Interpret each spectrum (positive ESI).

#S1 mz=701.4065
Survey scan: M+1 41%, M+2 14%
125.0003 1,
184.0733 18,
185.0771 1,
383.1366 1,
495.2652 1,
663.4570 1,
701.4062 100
Candidate ion formulas, none certain: C41H54FN4O5+ (91% of fragment height). RT 911 s. Collision energy 15.

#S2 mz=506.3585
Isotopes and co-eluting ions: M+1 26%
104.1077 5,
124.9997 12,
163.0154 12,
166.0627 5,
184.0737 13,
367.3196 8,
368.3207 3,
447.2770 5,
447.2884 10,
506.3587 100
Likely formula C26H52NO6P ([M+H]+, ion C26H53NO6P+). Likely class: Glycerophospholipids. Estimated probability 0.79. RT 806 s. Collision energy 15.
Peak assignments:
  104.1077 C5H14NO+
  124.9997 C2H6O4P+
  163.0154 C5H8O4P+
  166.0627 C5H13NO3P+
  184.0737 C5H15NO4P+
  447.2884 C23H44O6P+ (loss of C3H9N)
  506.3587 C26H53NO6P+ (precursor)

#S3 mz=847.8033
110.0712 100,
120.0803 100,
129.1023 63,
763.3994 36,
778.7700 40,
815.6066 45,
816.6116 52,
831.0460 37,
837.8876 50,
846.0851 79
Small ions: 120.0803 C8H10N+, 110.0712 C5H8N3+. Possible markers: 120.0803 (phenylalanine immonium), 110.0712 (histidine immonium). The spectrum may be mixed. RT 960 s. Collision energy 15.

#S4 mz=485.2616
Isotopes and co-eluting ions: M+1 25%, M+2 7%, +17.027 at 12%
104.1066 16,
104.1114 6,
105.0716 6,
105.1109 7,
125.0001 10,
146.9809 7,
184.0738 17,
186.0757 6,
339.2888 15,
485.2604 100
Small ions: 104.1066 C5H14NO+. Possible markers: 104.1066 (choline). RT 786 s. Collision energy 15.

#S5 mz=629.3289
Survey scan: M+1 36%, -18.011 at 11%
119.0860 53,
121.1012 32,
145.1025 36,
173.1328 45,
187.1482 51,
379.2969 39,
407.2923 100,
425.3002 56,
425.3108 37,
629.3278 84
Small ions: 173.1328 C13H17+, 121.1012 C9H13+, 119.0860 C9H11+. Candidate ion formulas, none certain: C29H50N4O9P+ (88% of fragment height). RT 709 s. Collision energy 15.

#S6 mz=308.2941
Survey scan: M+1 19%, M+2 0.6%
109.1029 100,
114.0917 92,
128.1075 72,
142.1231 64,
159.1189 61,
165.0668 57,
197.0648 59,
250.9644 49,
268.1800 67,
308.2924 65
Small ions: 142.1231 C8H16NO+, 128.1075 C7H14NO+, 114.0917 C6H12NO+. RT 846 s. Collision energy 15.

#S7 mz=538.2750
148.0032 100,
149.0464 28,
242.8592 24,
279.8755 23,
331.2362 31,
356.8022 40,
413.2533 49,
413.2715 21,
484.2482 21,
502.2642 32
No annotation. The spectrum may be mixed. RT 1061 s. Collision energy 15.

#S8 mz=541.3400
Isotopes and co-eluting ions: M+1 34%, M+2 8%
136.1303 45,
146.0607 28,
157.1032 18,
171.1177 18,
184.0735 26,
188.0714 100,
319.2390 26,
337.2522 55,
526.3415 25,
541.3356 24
Best ion formula, uncertain: C35H45N2O3+. Estimated probability 0.56. RT 702 s. Collision energy 15.
Peak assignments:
  146.0607 C9H8NO+
  171.1177 C13H15+
  188.0714 C11H10NO2+
  319.2390 C19H31N2O2+
  337.2522 C24H33O+

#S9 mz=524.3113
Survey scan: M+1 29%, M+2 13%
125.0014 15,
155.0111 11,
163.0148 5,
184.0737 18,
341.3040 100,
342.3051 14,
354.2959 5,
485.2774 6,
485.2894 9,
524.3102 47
Best ion formula, uncertain: C28H47NO6P+. Another ion of the same compound would help confirm this. RT 739 s. Collision energy 15.

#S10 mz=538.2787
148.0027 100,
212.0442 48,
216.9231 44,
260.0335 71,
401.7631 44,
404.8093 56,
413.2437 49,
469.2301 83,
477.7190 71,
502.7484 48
Best ion formula, uncertain: C26H45NNaO7S+. Much of the strong signal is not assigned to this ion. The spectrum may be mixed. RT 1170 s. Collision energy 15.

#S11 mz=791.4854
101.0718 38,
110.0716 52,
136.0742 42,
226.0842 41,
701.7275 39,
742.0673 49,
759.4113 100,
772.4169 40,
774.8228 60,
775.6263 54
Small ions: 110.0716 C5H8N3+, 101.0718 C4H9N2O+. Possible markers: 110.0716 (histidine immonium). The spectrum may be mixed. RT 967 s. Collision energy 15.

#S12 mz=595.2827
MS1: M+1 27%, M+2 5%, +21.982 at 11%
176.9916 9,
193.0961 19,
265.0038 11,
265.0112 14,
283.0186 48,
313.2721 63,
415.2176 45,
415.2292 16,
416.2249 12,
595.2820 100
Not annotated. RT 950 s. Collision energy 15.

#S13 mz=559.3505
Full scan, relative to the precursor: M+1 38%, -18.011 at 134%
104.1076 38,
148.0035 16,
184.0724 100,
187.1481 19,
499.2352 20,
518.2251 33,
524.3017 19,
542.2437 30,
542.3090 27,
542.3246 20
Small ions: 104.1076 C5H14NO+. Possible markers: 104.1076 (choline). RT 704 s. Collision energy 15.

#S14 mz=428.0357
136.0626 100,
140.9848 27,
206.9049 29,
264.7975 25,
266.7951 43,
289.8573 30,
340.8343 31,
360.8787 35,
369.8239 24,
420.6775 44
Tentatively Adenosine 5'-diphosphate, Nc1ncnc2c1ncn2C1OC(COP(=O)(O)OP(=O)(O)O)C(O)C1O or a related isomer (C10H15N5O10P2, [M+H]+). Much of the strong signal is not assigned to this ion. The spectrum may be mixed. RT 1093 s. Collision energy 15.

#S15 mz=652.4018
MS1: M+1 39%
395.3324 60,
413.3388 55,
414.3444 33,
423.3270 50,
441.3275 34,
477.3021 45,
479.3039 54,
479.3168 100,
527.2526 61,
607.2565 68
Unknown. RT 712 s. Collision energy 15.

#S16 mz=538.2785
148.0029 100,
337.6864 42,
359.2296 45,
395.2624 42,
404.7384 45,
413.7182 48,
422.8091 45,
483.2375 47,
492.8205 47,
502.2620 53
Best ion formula, uncertain: C26H45NNaO7S+. Much of the strong signal is not assigned to this ion. The spectrum may be mixed. RT 1008 s. Collision energy 15.

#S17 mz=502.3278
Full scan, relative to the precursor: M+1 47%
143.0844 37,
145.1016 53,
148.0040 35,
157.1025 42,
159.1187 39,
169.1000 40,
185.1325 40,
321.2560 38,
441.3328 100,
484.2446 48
Small ions: 145.1016 C11H13+. RT 712 s. Collision energy 15.

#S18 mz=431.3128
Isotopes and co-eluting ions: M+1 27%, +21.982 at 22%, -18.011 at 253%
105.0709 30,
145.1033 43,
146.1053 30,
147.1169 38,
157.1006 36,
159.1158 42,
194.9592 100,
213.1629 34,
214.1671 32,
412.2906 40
Small ions: 147.1169 C11H15+, 105.0709 C8H9+. RT 711 s. Collision energy 15.

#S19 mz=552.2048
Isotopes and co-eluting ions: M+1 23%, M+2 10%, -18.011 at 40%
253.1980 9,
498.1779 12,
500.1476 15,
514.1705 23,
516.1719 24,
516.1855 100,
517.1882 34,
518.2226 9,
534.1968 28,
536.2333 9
Neutral losses: H2O to 534.1968, 2 H2O to 516.1855, 3 H2O to 498.1779. RT 977 s. Collision energy 15.

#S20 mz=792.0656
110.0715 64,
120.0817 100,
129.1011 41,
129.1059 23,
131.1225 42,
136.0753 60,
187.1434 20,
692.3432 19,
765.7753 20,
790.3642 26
Small ions: 120.0817 C8H10N+, 110.0715 C5H8N3+. Possible markers: 120.0817 (phenylalanine immonium), 110.0715 (histidine immonium). The spectrum may be mixed. RT 955 s. Collision energy 15.

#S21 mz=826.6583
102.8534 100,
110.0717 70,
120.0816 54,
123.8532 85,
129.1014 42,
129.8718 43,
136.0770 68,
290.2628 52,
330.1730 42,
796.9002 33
Small ions: 120.0816 C8H10N+. Possible markers: 120.0816 (phenylalanine immonium). The spectrum may be mixed. RT 954 s. Collision energy 15.

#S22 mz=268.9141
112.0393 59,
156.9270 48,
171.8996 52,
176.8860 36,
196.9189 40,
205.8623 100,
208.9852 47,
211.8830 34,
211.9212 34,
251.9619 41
Not annotated. The spectrum may be mixed. RT 1144 s. Collision energy 15.

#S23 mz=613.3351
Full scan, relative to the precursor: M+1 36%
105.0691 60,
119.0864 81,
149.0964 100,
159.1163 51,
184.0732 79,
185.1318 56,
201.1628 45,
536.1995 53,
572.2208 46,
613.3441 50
Small ions: 149.0964 C10H13O+, 119.0864 C9H11+. RT 726 s. Collision energy 15.

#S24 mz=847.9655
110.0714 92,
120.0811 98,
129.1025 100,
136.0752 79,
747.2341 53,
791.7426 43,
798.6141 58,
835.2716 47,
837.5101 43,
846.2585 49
Small ions: 129.1025 C6H13N2O+, 120.0811 C8H10N+, 110.0714 C5H8N3+. Possible markers: 120.0811 (phenylalanine immonium), 110.0714 (histidine immonium). The spectrum may be mixed. RT 956 s. Collision energy 15.

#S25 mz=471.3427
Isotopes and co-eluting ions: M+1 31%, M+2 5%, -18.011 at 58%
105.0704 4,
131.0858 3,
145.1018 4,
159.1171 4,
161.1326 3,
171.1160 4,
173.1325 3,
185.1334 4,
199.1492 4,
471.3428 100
Best ion formula, uncertain: C28H48NaO4+. Estimated probability 0.64. RT 717 s. Collision energy 15.
Peak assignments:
  105.0704 C8H9+
  131.0858 C10H11+
  145.1018 C11H13+
  159.1171 C12H15+
  161.1326 C12H17+
  173.1325 C13H17+
  185.1334 C14H17+
  199.1492 C15H19+
  471.3428 C28H48NaO4+ (precursor)

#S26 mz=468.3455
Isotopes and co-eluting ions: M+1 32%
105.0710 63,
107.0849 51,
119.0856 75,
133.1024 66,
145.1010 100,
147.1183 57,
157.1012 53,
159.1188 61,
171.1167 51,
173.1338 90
The ion is C30H46NO3+. This scan alone may not settle the call. Estimated probability 0.97. RT 708 s. Collision energy 15.
Peak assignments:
  105.0710 C8H9+
  107.0849 C8H11+
  119.0856 C9H11+
  133.1024 C10H13+
  145.1010 C11H13+
  157.1012 C12H13+
  171.1167 C13H15+
  173.1338 C13H17+

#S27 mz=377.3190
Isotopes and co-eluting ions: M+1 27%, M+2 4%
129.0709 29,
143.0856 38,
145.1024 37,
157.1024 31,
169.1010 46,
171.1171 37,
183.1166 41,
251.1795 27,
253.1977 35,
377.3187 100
Best ion formula, uncertain: C28H41+. Estimated probability 0.74. RT 721 s. Collision energy 15.
Peak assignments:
  129.0709 C10H9+
  143.0856 C11H11+
  145.1024 C11H13+
  157.1024 C12H13+
  169.1010 C13H13+
  171.1171 C13H15+
  183.1166 C14H15+
  251.1795 C19H23+
  377.3187 C28H41+ (precursor)

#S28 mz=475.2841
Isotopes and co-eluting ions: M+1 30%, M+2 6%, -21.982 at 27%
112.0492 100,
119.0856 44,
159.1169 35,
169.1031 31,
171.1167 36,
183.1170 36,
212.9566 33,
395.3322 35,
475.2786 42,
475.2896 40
Small ions: 171.1167 C13H15+, 159.1169 C12H15+, 119.0856 C9H11+. RT 720 s. Collision energy 15.

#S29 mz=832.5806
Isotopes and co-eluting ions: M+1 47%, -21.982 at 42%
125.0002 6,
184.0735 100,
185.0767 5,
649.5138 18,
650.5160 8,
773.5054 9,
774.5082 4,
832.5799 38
Best ion formula, uncertain: C46H84NNaO8P+. Likely class: Glycerophospholipids. Estimated probability 0.61. RT 856 s. Collision energy 15.
Peak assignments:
  774.5082 C42H74NNaO8P+ (loss of C4H10)
  832.5799 C46H84NNaO8P+ (precursor)

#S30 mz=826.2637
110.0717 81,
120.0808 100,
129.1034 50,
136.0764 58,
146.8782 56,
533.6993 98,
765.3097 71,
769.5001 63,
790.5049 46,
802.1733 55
Small ions: 136.0764 C8H10NO+, 120.0808 C8H10N+, 110.0717 C5H8N3+. Possible markers: 136.0764 (tyrosine immonium), 120.0808 (phenylalanine immonium), 110.0717 (histidine immonium). The spectrum may be mixed. RT 958 s. Collision energy 15.

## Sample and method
Instrument: Waters SYNAPT G2-S
